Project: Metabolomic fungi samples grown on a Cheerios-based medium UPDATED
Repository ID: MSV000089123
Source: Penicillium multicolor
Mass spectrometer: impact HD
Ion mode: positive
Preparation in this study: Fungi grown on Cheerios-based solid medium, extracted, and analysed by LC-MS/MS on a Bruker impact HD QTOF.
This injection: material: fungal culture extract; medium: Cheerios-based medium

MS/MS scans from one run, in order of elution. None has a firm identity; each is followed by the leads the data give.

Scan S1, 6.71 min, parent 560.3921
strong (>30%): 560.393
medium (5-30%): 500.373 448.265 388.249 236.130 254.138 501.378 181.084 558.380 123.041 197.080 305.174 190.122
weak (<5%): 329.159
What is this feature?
Best ion formula, uncertain: C31H55NNaO6+. This scan alone may not settle the call.
Peak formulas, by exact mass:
  m/z 181.084 C8H14NaO3+
  m/z 190.122 C12H16NO+
  m/z 197.080 C10H13O4+
  m/z 254.138 C13H20NO4+
  m/z 305.174 C18H25O4+
  m/z 448.265 C23H39NNaO6+
  m/z 500.373 C31H50NO4+
  m/z 560.393 C31H55NNaO6+ precursor

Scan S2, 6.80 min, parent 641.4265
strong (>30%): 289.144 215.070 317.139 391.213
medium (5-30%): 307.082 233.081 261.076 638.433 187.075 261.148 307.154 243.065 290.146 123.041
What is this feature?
Best ion formula, uncertain: C35H61O10+. Another ion of the same compound would help confirm this.

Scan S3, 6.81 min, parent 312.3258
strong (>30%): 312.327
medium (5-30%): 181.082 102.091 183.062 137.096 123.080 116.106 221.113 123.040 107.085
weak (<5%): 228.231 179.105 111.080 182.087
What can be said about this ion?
By mass alone: 111.080 C7H11O+, 107.085 C8H11+, 102.091 C5H12NO+. Formula: undetermined. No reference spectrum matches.

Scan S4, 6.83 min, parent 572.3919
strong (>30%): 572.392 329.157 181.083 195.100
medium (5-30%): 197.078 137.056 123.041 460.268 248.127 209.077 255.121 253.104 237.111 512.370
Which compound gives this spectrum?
Precursor loses C2H4O2 to 512.370. Formula: undetermined. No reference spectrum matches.

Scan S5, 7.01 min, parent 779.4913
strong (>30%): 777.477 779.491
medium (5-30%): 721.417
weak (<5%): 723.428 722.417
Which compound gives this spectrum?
Best ion formula, uncertain: C43H71O12+. This scan alone may not settle the call.

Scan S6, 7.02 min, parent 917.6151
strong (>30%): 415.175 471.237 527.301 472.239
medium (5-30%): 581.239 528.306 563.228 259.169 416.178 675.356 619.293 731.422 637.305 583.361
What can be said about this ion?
Best ion formula, uncertain: C56H85O10+.

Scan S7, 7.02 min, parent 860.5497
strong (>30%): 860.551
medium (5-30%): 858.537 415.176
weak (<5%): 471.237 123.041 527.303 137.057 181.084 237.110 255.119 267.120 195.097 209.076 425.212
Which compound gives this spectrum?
Formula: undetermined. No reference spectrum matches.

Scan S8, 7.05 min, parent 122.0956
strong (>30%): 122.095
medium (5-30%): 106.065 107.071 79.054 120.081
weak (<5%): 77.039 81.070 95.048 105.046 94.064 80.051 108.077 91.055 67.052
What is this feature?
Ion C8H12N+, likely [M+H]+ of C8H11N; structure open. This scan alone may not settle the call.
Chance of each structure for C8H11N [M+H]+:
  2,4,6-Trimethylpyridine, Cc1cc(C)nc(C)c1 0.28
  2,3,6-trimethylpyridine, Cc1ccc(C)c(C)n1 0.03
  not listed 0.69
Peak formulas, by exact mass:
  m/z 77.039 C6H5+
  m/z 79.054 C6H7+
  m/z 81.070 C6H9+
  m/z 94.064 C6H8N+
  m/z 106.065 C7H8N+
  m/z 122.095 C8H12N+ precursor

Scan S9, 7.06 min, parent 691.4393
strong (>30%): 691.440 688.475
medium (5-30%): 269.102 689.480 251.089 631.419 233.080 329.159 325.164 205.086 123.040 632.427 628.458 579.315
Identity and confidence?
Ion C37H64NaO10+, likely [M+Na]+ of C37H64O10; structure open.

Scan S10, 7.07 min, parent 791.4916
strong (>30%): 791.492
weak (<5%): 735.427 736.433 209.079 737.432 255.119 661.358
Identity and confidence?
Best ion formula, uncertain: C42H72NaO12+. This scan alone may not settle the call.
Peak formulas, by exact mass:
  m/z 255.119 C11H20NaO5+
  m/z 735.427 C38H64NaO12+
  m/z 736.433 C38H65NaO12+•
  m/z 791.492 C42H72NaO12+ precursor

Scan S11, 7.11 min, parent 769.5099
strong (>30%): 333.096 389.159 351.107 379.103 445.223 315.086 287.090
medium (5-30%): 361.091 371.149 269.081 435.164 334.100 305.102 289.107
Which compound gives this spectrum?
Best ion formula, uncertain: C42H73O12+. Another ion of the same compound would help confirm this.
Peak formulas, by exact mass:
  m/z 269.081 C16H13O4+
  m/z 287.090 C16H15O5+
  m/z 289.107 C16H17O5+
  m/z 305.102 C16H17O6+
  m/z 315.086 C17H15O6+
  m/z 333.096 C17H17O7+
  m/z 351.107 C17H19O8+
  m/z 361.091 C18H17O8+
  m/z 389.159 C21H25O7+

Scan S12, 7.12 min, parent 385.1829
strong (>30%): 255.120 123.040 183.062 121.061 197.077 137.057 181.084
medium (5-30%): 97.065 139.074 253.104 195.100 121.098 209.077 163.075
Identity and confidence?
By mass alone: 97.065 C6H9O+. Formula: undetermined. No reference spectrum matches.

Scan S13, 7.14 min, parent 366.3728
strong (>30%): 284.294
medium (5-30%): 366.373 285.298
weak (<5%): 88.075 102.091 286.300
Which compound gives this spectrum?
Likely N-cyclohexyloctadecanamide, CCCCCCCCCCCCCCCCCC(=O)NC1CCCCC1 or a close isomer (C24H47NO, [M+H]+). Likely class: Fatty Acyls.
Chance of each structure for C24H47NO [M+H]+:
  N-cyclohexyloctadecanamide, CCCCCCCCCCCCCCCCCC(=O)NC1CCCCC1 0.78
  not listed 0.22
Peak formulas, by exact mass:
  m/z 284.294 C18H38NO+
  m/z 366.373 C24H48NO+ precursor

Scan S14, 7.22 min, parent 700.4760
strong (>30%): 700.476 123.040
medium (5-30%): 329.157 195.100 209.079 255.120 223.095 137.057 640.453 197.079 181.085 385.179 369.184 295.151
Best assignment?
Precursor loses C2H4O2 to 640.453. Formula: undetermined. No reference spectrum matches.

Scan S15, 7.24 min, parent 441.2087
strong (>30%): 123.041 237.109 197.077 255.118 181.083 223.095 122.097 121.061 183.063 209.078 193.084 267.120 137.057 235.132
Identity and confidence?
Ion C20H34NaO9+, likely [M+Na]+ of C20H34O9; structure open. This scan alone may not settle the call.
Peak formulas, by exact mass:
  m/z 121.061 C6H10NaO+
  m/z 137.057 C6H10NaO2+
  m/z 181.083 C8H14NaO3+
  m/z 183.063 C7H12NaO4+
  m/z 197.077 C8H14NaO4+
  m/z 209.078 C9H14NaO4+
  m/z 223.095 C12H15O4+
  m/z 235.132 C14H19O3+
  m/z 237.109 C11H18NaO4+
  m/z 267.120 C12H20NaO5+

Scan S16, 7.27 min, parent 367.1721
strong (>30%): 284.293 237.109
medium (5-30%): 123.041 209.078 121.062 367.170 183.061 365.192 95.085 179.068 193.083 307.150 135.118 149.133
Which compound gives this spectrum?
Best ion formula, uncertain: C17H28NaO7+. The call may need more than this one scan.
Peak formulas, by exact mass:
  m/z 95.085 C7H11+
  m/z 121.062 C6H10NaO+
  m/z 179.068 C8H12NaO3+
  m/z 193.083 C9H14NaO3+
  m/z 209.078 C9H14NaO4+
  m/z 237.109 C11H18NaO4+
  m/z 307.150 C15H24NaO5+
  m/z 367.170 C17H28NaO7+ precursor

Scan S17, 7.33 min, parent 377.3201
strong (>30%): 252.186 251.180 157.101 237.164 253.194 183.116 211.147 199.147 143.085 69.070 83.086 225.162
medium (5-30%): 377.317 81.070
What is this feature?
Best ion formula, uncertain: C28H41+.
Chance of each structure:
  CC(C)C(C)C=CC(C)C1CC=C2C3=C(CCC21C)C1(C)CCC(O)CC1=CC3 as [M+H-H2O]+ 0.08
  CC(C)C(C)C=CC(C)C1CCC2C3=CC=C4C=CCCC4(C)C3=CCC21C as [M+H]+ 0.07
  not listed 0.85
Peak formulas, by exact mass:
  m/z 69.070 C5H9+
  m/z 81.070 C6H9+
  m/z 83.086 C6H11+
  m/z 143.085 C11H11+
  m/z 157.101 C12H13+
  m/z 183.116 C14H15+
  m/z 199.147 C15H19+
  m/z 211.147 C16H19+
  m/z 225.162 C17H21+
  m/z 237.164 C18H21+
  m/z 252.186 C19H24+•
  m/z 253.194 C19H25+
  m/z 377.317 C28H41+ precursor

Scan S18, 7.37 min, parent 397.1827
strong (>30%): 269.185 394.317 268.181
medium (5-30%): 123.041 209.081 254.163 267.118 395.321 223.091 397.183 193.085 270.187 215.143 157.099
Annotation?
Best ion formula, uncertain: C18H30NaO8+.

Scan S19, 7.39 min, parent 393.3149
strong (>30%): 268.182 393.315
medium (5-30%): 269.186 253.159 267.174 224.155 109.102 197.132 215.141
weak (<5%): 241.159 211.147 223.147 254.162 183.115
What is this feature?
Ion C28H41O+, likely [M+H]+ of C28H40O; structure open. This scan alone may not settle the call.
Chance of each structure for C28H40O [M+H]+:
  ergosta-4,6,8,22-tetraen-3-one, CC(C)C(C)C=CC(C)C1CCC2C3=C(CCC21C)C1(C)CCC(=O)C=C1C=C3 0.30
  not listed 0.70
Peak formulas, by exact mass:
  m/z 109.102 C8H13+
  m/z 197.132 C15H17+
  m/z 215.141 C15H19O+
  m/z 253.159 C18H21O+
  m/z 268.182 C19H24O+•
  m/z 393.315 C28H41O+ precursor

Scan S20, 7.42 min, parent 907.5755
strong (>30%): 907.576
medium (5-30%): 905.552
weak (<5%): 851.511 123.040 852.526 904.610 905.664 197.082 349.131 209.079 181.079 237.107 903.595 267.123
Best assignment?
Best ion formula, uncertain: C48H84NaO14+. This scan alone may not settle the call.

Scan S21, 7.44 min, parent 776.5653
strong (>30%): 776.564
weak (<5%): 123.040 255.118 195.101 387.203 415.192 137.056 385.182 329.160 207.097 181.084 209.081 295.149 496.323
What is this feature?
The ion is C43H79NNaO9+. Another ion of the same compound would help confirm this.
Peak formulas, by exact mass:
  m/z 137.056 C6H10NaO2+
  m/z 181.084 C8H14NaO3+
  m/z 195.101 C11H15O3+
  m/z 209.081 C11H13O4+
  m/z 255.118 C11H20NaO5+
  m/z 329.160 C19H23NO4+•
  m/z 387.203 C22H29NO5+•
  m/z 415.192 C18H32NaO9+
  m/z 496.323 C25H47NNaO7+
  m/z 776.564 C43H79NNaO9+ precursor

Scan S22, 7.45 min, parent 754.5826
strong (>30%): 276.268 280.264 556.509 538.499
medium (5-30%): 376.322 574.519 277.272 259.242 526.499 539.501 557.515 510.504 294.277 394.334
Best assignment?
Ion C43H80NO9+, likely [M+H]+ of C43H79NO9; structure open.

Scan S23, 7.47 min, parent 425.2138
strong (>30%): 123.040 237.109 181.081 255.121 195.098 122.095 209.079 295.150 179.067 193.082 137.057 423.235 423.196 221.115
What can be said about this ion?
Ion C20H34NaO8+, likely [M+Na]+ of C20H34O8; structure open.
Peak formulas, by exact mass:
  m/z 137.057 C6H10NaO2+
  m/z 179.067 C8H12NaO3+
  m/z 195.098 C9H16NaO3+
  m/z 209.079 C11H13O4+
  m/z 237.109 C11H18NaO4+
  m/z 255.121 C13H19O5+
  m/z 295.150 C14H24NaO5+

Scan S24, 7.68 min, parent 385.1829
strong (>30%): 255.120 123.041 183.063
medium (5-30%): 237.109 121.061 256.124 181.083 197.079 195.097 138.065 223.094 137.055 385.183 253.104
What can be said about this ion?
Best ion formula, uncertain: C17H30NaO8+.
Peak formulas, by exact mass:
  m/z 121.061 C6H10NaO+
  m/z 181.083 C8H14NaO3+
  m/z 183.063 C7H12NaO4+
  m/z 223.094 C10H16NaO4+
  m/z 237.109 C11H18NaO4+
  m/z 253.104 C11H18NaO5+
  m/z 385.183 C17H30NaO8+ precursor

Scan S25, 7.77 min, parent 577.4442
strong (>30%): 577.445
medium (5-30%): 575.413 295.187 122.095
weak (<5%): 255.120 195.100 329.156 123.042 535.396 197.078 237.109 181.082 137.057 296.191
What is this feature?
Precursor loses C3H6 to 535.396. Formula: undetermined. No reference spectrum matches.

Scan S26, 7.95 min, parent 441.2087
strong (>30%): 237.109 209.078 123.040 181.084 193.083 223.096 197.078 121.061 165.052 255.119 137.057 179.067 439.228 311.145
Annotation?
Ion C20H34NaO9+, likely [M+Na]+ of C20H34O9; structure open. This scan alone may not settle the call.
Peak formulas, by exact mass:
  m/z 121.061 C6H10NaO+
  m/z 137.057 C6H10NaO2+
  m/z 165.052 C7H10NaO3+
  m/z 179.067 C8H12NaO3+
  m/z 193.083 C9H14NaO3+
  m/z 197.078 C8H14NaO4+
  m/z 209.078 C9H14NaO4+
  m/z 223.096 C12H15O4+
  m/z 237.109 C11H18NaO4+
  m/z 255.119 C11H20NaO5+
  m/z 311.145 C14H24NaO6+

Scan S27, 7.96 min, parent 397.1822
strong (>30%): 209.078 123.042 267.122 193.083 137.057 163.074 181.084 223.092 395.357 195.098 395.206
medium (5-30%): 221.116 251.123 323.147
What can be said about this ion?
Ion C18H30NaO8+, likely [M+Na]+ of C18H30O8; structure open.
Peak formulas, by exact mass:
  m/z 137.057 C6H10NaO2+
  m/z 181.084 C8H14NaO3+
  m/z 193.083 C9H14NaO3+
  m/z 195.098 C9H16NaO3+
  m/z 209.078 C9H14NaO4+
  m/z 221.116 C13H17O3+
  m/z 251.123 C12H20NaO4+
  m/z 267.122 C14H19O5+
  m/z 323.147 C17H23O6+

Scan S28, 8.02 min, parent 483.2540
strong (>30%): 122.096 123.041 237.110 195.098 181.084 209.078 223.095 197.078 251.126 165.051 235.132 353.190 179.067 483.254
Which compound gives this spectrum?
Best ion formula, uncertain: C23H40NaO9+. This scan alone may not settle the call.
Peak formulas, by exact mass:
  m/z 165.051 C7H10NaO3+
  m/z 179.067 C8H12NaO3+
  m/z 181.084 C8H14NaO3+
  m/z 195.098 C9H16NaO3+
  m/z 197.078 C8H14NaO4+
  m/z 209.078 C9H14NaO4+
  m/z 223.095 C12H15O4+
  m/z 235.132 C14H19O3+
  m/z 237.110 C13H17O4+
  m/z 483.254 C23H40NaO9+ precursor

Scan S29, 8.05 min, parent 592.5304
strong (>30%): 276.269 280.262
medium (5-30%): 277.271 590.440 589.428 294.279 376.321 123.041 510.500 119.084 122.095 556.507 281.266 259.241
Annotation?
Precursor loses 2 H2O to 556.507. By mass alone: 122.095 C8H12N+. Formula: undetermined. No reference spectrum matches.
